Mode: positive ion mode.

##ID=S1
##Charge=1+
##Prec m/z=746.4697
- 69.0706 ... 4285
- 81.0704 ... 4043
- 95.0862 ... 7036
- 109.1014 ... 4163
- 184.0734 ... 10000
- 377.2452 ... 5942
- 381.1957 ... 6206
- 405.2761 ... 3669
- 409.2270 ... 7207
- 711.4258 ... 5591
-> By mass alone: 109.1014 C8H13+, 95.0862 C7H11+, 81.0704 C6H9+, 69.0706 C5H9+. Eluted at 451 s.

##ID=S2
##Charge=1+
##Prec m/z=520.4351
- 57.0707 ... 543 "C4H9+"
- 59.0612 ... 1714
- 71.0863 ... 594 "C5H11+"
- 74.0971 ... 3271
- 85.1017 ... 248
- 88.1126 ... 515
- 149.0234 ... 10000 "C8H5O3+"
- 150.0271 ... 231
- 264.2699 ... 178
- 280.2628 ... 229
-> Ion formula probably C32H58NO4+. Eluted at 463 s.

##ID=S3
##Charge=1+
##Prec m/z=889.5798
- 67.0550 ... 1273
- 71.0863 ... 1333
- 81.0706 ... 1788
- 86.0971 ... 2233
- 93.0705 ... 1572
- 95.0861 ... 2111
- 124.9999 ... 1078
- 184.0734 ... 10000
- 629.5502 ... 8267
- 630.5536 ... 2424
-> By mass alone: 95.0861 C7H11+, 93.0705 C7H9+, 86.0971 C5H12N+, 81.0706 C6H9+, 71.0863 C5H11+, 67.0550 C5H7+. Eluted at 468 s.

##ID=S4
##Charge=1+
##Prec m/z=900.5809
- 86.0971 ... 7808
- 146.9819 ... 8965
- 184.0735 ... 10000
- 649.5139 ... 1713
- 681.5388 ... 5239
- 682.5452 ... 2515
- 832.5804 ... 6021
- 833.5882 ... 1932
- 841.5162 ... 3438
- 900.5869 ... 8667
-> By mass alone: 86.0971 C5H12N+. Eluted at 484 s.

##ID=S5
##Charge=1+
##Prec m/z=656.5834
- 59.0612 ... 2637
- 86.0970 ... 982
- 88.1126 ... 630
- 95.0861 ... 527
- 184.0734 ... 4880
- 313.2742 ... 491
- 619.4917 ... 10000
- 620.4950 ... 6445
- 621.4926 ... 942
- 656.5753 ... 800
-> By mass alone: 95.0861 C7H11+, 88.1126 C5H14N+, 86.0970 C5H12N+, 59.0612 C2H7N2+. Eluted at 487 s.

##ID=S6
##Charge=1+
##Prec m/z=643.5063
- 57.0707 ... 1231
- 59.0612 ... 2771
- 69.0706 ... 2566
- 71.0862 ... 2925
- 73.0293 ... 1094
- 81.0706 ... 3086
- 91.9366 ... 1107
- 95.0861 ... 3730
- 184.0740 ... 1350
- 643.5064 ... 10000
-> By mass alone: 95.0861 C7H11+, 81.0706 C6H9+, 73.0293 C3H5O2+, 71.0862 C5H11+, 69.0706 C5H9+, 59.0612 C2H7N2+, 57.0707 C4H9+. Formula candidates: C39H67N2O5+ (score 0.14, explains 86%). Eluted at 594 s.

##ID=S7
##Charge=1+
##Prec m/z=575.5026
- 57.0708 ... 2103 "C4H9+"
- 67.0550 ... 3538 "C5H7+"
- 71.0863 ... 2585 "C5H11+"
- 81.0706 ... 3958 "C6H9+"
- 83.0862 ... 1515 "C6H11+"
- 95.0861 ... 4146 "C7H11+"
- 109.1017 ... 1960 "C8H13+"
- 283.2633 ... 10000 "C18H35O2+"
- 284.2667 ... 3352
- 575.5035 ... 9922 "precursor"
-> Ion formula probably C37H67O4+. This spectrum alone may not be enough to confirm it. Eluted at 630 s.

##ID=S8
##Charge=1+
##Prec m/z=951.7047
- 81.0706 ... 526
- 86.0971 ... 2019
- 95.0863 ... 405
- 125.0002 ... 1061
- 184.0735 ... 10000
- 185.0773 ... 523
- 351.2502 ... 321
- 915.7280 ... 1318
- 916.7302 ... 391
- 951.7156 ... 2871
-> Mass differences fit HCl to 915.7280. By mass alone: 86.0971 C5H12N+, 81.0706 C6H9+. Eluted at 639 s.

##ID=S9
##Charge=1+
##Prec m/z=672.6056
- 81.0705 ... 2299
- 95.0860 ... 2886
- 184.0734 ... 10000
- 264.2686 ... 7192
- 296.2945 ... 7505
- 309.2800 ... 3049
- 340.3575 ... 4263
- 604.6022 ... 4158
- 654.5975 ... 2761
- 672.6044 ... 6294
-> Mass differences fit H2O to 654.5975. By mass alone: 95.0860 C7H11+, 81.0705 C6H9+. Formula candidates: C40H83NO4P+ (score 0.32, explains 93%). Eluted at 653 s.

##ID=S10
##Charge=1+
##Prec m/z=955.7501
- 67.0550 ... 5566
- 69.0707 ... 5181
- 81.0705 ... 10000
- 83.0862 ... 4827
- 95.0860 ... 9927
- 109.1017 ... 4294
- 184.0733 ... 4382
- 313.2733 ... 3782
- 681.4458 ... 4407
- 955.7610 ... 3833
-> By mass alone: 109.1017 C8H13+, 95.0860 C7H11+, 83.0862 C6H11+, 81.0705 C6H9+, 69.0707 C5H9+, 67.0550 C5H7+. Eluted at 661 s.

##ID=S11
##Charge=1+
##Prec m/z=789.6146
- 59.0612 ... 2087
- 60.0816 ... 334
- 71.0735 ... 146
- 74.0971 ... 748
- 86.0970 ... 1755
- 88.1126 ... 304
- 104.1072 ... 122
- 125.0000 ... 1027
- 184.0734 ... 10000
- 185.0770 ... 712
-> By mass alone: 86.0970 C5H12N+, 74.0971 C4H12N+, 59.0612 C2H7N2+. Eluted at 662 s.

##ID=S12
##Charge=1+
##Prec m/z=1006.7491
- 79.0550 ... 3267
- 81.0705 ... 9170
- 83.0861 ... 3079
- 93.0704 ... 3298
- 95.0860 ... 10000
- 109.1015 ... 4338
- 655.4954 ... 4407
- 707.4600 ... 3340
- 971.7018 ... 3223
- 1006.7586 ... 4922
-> By mass alone: 109.1015 C8H13+, 95.0860 C7H11+, 93.0704 C7H9+, 83.0861 C6H11+, 81.0705 C6H9+, 79.0550 C6H7+. Eluted at 669 s.

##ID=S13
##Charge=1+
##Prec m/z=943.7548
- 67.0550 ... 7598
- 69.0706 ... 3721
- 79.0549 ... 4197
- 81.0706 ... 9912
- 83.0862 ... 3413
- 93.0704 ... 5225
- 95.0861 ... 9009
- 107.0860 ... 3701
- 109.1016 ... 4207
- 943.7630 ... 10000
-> By mass alone: 109.1016 C8H13+, 107.0860 C8H11+, 95.0861 C7H11+, 93.0704 C7H9+, 83.0862 C6H11+, 81.0706 C6H9+, 79.0549 C6H7+, 69.0706 C5H9+, 67.0550 C5H7+. Eluted at 672 s.

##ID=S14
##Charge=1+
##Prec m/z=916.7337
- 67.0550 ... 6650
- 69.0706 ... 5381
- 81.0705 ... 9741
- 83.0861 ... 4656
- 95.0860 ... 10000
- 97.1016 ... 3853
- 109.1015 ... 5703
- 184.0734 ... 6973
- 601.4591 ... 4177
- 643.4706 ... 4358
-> By mass alone: 109.1015 C8H13+, 97.1016 C7H13+, 95.0860 C7H11+, 83.0861 C6H11+, 81.0705 C6H9+, 69.0706 C5H9+, 67.0550 C5H7+. Eluted at 673 s.

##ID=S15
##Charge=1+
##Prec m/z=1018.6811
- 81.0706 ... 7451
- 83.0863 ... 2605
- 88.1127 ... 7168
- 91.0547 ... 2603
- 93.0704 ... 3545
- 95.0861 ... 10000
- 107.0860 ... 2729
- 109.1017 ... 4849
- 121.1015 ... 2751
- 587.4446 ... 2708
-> By mass alone: 121.1015 C9H13+, 109.1017 C8H13+, 107.0860 C8H11+, 95.0861 C7H11+, 93.0704 C7H9+, 91.0547 C7H7+, 88.1127 C5H14N+, 83.0863 C6H11+, 81.0706 C6H9+. Eluted at 678 s.

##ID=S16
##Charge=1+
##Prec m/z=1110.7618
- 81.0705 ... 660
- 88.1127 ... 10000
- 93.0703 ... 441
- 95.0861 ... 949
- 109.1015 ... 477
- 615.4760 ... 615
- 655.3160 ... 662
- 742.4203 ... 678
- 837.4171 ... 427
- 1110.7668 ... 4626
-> By mass alone: 95.0861 C7H11+, 88.1127 C5H14N+, 81.0705 C6H9+. Eluted at 683 s.

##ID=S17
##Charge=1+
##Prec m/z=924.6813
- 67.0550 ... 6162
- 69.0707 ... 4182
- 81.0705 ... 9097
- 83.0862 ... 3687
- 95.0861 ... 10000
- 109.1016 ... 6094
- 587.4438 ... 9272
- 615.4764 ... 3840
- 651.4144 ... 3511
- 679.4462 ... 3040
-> By mass alone: 109.1016 C8H13+, 95.0861 C7H11+, 83.0862 C6H11+, 81.0705 C6H9+, 69.0707 C5H9+, 67.0550 C5H7+. Eluted at 686 s.

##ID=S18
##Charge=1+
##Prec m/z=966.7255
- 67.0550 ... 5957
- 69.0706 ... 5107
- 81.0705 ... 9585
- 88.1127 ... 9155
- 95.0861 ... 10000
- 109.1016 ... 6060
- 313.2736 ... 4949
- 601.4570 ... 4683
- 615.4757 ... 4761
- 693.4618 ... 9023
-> By mass alone: 109.1016 C8H13+, 95.0861 C7H11+, 88.1127 C5H14N+, 81.0705 C6H9+, 69.0706 C5H9+, 67.0550 C5H7+. Eluted at 691 s.

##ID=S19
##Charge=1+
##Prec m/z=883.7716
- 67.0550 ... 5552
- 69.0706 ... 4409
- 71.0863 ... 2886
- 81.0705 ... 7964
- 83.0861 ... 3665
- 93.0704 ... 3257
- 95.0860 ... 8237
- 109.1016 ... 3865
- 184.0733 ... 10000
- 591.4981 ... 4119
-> By mass alone: 109.1016 C8H13+, 95.0860 C7H11+, 93.0704 C7H9+, 83.0861 C6H11+, 81.0705 C6H9+, 71.0863 C5H11+, 69.0706 C5H9+, 67.0550 C5H7+. Eluted at 694 s.

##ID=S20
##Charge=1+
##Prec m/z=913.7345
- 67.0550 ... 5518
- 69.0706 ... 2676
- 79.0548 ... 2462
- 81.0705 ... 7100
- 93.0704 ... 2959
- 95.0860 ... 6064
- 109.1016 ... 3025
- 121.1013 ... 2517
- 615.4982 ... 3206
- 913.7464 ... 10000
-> Ion formula probably C55H100NaO8+. Eluted at 701 s.

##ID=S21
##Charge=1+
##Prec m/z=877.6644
- 67.0549 ... 1818 "C5H7+"
- 71.0864 ... 1565 "C5H11+"
- 81.0706 ... 2771 "C6H9+"
- 88.1126 ... 1980
- 95.0859 ... 2734 "C7H11+"
- 184.0741 ... 1549
- 319.2231 ... 1920
- 841.6897 ... 5356
- 842.6960 ... 1561
- 877.6652 ... 10000 "precursor"
-> Ion formula probably C50H95NaO8P+. This ion alone may not settle the call. Eluted at 702 s.

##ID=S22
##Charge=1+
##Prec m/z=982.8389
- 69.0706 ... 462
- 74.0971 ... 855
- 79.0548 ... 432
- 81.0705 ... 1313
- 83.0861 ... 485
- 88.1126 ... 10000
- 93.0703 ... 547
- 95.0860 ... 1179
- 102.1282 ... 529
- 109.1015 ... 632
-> By mass alone: 109.1015 C8H13+, 102.1282 C6H16N+, 95.0860 C7H11+, 93.0703 C7H9+, 88.1126 C5H14N+, 81.0705 C6H9+, 74.0971 C4H12N+. Eluted at 707 s.

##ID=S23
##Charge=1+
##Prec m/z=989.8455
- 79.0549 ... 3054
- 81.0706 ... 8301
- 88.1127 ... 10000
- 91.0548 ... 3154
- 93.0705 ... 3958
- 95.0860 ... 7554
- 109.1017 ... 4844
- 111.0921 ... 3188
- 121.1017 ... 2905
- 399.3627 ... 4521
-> By mass alone: 121.1017 C9H13+, 111.0921 C6H11N2+, 109.1017 C8H13+, 95.0860 C7H11+, 93.0705 C7H9+, 91.0548 C7H7+, 88.1127 C5H14N+, 81.0706 C6H9+, 79.0549 C6H7+. Eluted at 714 s.

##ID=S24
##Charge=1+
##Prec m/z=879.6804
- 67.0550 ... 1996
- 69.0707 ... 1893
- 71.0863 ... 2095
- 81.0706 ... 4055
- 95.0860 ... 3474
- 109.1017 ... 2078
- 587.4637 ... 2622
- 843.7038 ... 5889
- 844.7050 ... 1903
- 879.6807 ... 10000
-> Mass differences fit HCl to 843.7038. By mass alone: 109.1017 C8H13+, 95.0860 C7H11+, 81.0706 C6H9+, 71.0863 C5H11+, 69.0707 C5H9+, 67.0550 C5H7+. Eluted at 718 s.

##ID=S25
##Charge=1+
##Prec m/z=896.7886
- 67.0550 ... 4778 "C5H7+"
- 71.0863 ... 4058 "C5H11+"
- 81.0705 ... 7695 "C6H9+"
- 83.0862 ... 2986 "C6H11+"
- 95.0861 ... 7427 "C7H11+"
- 109.1015 ... 4473 "C8H13+"
- 399.3618 ... 3457 "C28H47O+"
- 551.5034 ... 6099 "C35H67O4+"
- 591.4983 ... 10000
- 623.5233 ... 3291 "C38H71O6+"
-> Ion formula probably C54H106NO8+. Eluted at 722 s.

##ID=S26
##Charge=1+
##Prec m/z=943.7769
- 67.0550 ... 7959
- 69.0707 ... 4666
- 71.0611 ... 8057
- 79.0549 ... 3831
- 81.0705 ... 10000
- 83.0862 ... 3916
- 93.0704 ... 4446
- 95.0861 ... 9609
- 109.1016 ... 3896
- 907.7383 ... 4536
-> By mass alone: 109.1016 C8H13+, 95.0861 C7H11+, 93.0704 C7H9+, 83.0862 C6H11+, 81.0705 C6H9+, 79.0549 C6H7+, 71.0611 C3H7N2+, 69.0707 C5H9+, 67.0550 C5H7+. Eluted at 735 s.

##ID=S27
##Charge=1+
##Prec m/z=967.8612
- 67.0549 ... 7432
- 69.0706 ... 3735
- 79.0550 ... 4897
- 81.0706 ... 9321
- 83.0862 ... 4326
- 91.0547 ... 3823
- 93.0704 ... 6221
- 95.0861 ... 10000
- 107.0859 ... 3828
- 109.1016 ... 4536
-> By mass alone: 109.1016 C8H13+, 107.0859 C8H11+, 95.0861 C7H11+, 93.0704 C7H9+, 91.0547 C7H7+, 83.0862 C6H11+, 81.0706 C6H9+, 79.0550 C6H7+, 69.0706 C5H9+, 67.0549 C5H7+. Eluted at 745 s.

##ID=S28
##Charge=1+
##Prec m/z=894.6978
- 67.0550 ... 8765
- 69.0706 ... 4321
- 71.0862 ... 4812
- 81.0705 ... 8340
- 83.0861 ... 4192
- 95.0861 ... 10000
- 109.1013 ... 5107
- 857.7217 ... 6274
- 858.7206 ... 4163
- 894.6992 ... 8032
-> Mass differences fit HCl to 858.7206. By mass alone: 109.1013 C8H13+, 95.0861 C7H11+, 83.0861 C6H11+, 81.0705 C6H9+, 71.0862 C5H11+, 69.0706 C5H9+, 67.0550 C5H7+. Eluted at 750 s.

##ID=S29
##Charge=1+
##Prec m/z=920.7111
- 67.0550 ... 7637 "C5H7+"
- 71.0863 ... 4666 "C5H11+"
- 81.0706 ... 10000 "C6H9+"
- 83.0862 ... 4600 "C6H11+"
- 93.0704 ... 5566 "C7H9+"
- 95.0861 ... 9810 "C7H11+"
- 109.1016 ... 5864 "C8H13+"
- 573.4895 ... 4451 "C37H65O4+"
- 575.5018 ... 5684 "C37H67O4+"
- 920.7101 ... 6865 "precursor"
-> Ion formula probably C56H99KNO6+. This ion alone may not settle the call. Eluted at 752 s.

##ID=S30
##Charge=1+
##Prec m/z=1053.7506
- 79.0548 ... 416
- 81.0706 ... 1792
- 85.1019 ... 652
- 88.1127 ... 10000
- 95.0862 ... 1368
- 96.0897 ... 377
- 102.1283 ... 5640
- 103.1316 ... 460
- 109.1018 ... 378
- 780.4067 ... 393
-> By mass alone: 102.1283 C6H16N+, 95.0862 C7H11+, 88.1127 C5H14N+, 85.1019 C6H13+, 81.0706 C6H9+. Eluted at 754 s.

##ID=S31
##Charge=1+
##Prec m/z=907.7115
- 67.0550 ... 2184 "C5H7+"
- 69.0706 ... 1750 "C5H9+"
- 71.0863 ... 1765 "C5H11+"
- 81.0705 ... 3230 "C6H9+"
- 83.0862 ... 1652 "C6H11+"
- 95.0861 ... 3542 "C7H11+"
- 109.1016 ... 2018 "C8H13+"
- 871.7358 ... 6279
- 872.7402 ... 2240
- 907.7124 ... 10000 "precursor"
-> Ion formula probably C59H96NaO5+. This ion alone may not settle the call. Eluted at 758 s.

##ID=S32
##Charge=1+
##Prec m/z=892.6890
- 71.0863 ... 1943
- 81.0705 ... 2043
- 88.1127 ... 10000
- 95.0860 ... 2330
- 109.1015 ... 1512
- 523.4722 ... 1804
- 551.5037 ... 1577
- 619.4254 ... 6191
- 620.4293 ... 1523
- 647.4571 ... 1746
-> By mass alone: 109.1015 C8H13+, 95.0860 C7H11+, 88.1127 C5H14N+, 81.0705 C6H9+, 71.0863 C5H11+. Eluted at 762 s.

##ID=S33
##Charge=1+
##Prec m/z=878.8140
- 67.0549 ... 261
- 74.0971 ... 4417
- 75.1004 ... 432
- 81.0705 ... 368
- 83.0862 ... 207
- 85.1018 ... 726 "C6H13+"
- 88.1126 ... 202
- 95.0860 ... 326
- 102.1282 ... 10000
- 103.1313 ... 345
-> Ion formula probably C55H108NO6+. Eluted at 763 s.

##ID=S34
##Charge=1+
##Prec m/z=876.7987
- 67.0550 ... 4253 "C5H7+"
- 69.0706 ... 4746 "C5H9+"
- 81.0706 ... 4841 "C6H9+"
- 83.0861 ... 3953 "C6H11+"
- 95.0860 ... 6162 "C7H11+"
- 575.5034 ... 4771 "C37H67O4+"
- 576.5074 ... 10000
- 577.5115 ... 4695
- 603.5300 ... 3201
- 604.5385 ... 3953
-> Composition C55H106NO6+; not identified further. Class: Glycerolipids. Eluted at 777 s.

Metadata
Organism or sample type: Homo sapiens
Extract: chloroform/methanol (2:1)
Material: plasma
Project: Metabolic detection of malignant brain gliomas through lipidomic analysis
